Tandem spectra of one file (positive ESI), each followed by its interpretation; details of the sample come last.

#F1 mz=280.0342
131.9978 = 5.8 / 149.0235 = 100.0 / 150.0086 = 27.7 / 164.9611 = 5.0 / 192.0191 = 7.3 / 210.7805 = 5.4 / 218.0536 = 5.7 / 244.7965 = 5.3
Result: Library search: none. Candidate ion formulas, none certain: C7H16KNO6P+, score 0.10. RT = 41 s

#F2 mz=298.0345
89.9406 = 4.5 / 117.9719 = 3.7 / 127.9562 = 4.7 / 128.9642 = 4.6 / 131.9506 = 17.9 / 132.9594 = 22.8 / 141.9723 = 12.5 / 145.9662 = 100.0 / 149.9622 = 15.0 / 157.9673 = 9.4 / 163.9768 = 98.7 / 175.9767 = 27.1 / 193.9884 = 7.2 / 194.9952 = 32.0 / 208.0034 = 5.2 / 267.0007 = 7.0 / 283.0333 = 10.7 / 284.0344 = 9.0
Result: Reads as inorganic or metal-containing ion. RT = 44 s

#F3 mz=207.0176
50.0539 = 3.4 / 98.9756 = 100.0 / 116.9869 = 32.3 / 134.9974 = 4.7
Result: Reads as inorganic or metal-containing ion. RT = 45 s

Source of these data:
Mass spectrometer: Thermo Fusion
This injection: run type: standard; material: metabolite standards
Study: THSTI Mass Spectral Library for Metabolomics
